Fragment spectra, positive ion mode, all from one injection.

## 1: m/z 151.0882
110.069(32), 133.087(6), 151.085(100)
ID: Best ion formula, uncertain: C8H11N2O+. A better scan would help confirm this. It comes off at 8.9 min.

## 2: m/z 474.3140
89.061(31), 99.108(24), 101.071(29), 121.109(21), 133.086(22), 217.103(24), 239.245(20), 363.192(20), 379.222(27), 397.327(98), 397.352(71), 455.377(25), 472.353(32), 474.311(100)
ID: By mass alone: 101.071 C4H9N2O+, 89.061 C4H9O2+. Often a marker: 89.061 (polyethylene glycol unit); isomers are possible. No formula scored well. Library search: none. It comes off at 7.8 min.

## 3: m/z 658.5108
89.063(7), 133.088(21), 177.113(16) C8H17O4+, 339.251(53) C20H35O4+, 340.257(13), 416.278(6), 421.199(7), 459.277(30) C20H43O11+, 460.274(10) C19H42NO11+, 641.487(13) C33H69O11+ (loss of NH3), 643.507(7), 656.404(8), 656.913(10), 658.511(100) precursor
ID: Best ion formula, uncertain: C33H72NO11+. It comes off at 6.9 min.

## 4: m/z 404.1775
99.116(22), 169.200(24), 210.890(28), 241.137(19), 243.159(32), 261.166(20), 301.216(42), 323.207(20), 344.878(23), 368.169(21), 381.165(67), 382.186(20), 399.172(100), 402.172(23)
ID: By mass alone: 99.116 C7H15+. No formula scored well. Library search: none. It comes off at 6.0 min.

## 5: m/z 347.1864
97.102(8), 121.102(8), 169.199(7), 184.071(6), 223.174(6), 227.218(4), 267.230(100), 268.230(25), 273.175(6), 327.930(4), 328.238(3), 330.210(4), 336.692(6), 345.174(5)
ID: Best ion formula, uncertain: C18H28NaO5+. This ion alone may not settle the call. Some main peaks are unassigned, so the spectrum may be mixed. It comes off at 6.0 min.

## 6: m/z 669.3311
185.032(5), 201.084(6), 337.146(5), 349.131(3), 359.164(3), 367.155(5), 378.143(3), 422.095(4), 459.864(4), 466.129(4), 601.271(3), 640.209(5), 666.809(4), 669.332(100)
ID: Losses from the precursor: C5H8 to 601.271. No formula scored well. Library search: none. It comes off at 2.8 min.

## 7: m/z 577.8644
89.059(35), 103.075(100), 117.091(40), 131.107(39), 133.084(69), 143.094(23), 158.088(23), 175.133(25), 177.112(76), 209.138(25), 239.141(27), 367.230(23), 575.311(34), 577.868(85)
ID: By mass alone: 89.059 C4H9O2+. Often a marker: 89.059 (polyethylene glycol unit); isomers are possible. No formula scored well. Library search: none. It comes off at 4.5 min.

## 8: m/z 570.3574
109.086(7), 111.106(7), 117.089(16) C6H13O2+, 133.086(15), 146.106(7), 184.074(100) C5H15NO4P+, 185.077(9), 228.124(6) C11H18NO4+, 305.201(8), 415.258(7) C22H40O5P+, 515.307(8), 553.337(7), 567.305(11), 570.358(70) precursor
ID: A weak lead: LPC 22:5, C30H52NO7P, [M+H]+. It comes off at 5.9 min.

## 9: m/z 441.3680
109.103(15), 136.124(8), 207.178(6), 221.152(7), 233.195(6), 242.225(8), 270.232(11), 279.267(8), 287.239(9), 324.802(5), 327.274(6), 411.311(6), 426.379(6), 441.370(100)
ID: By mass alone: 109.103 C8H13+. Ranked ion formulas (unconfirmed): C25H49N2O4+ (score 0.13, explains 55%); C30H49O2+ (score 0.10, explains 51%). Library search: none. It comes off at 8.1 min.

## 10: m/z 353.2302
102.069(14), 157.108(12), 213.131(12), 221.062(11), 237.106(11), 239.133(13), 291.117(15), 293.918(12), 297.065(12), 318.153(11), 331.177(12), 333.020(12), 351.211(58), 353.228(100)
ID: No formula scored well. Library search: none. It comes off at 3.3 min.

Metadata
Species: Homo sapiens
Acquired on: maXis
Method: C18 reverse phase, ESI positive, maXis
Extract: ethanol-water 1:1
Material: facial skin swab
Clinical group: healthy
Study: Shiseido skin samples
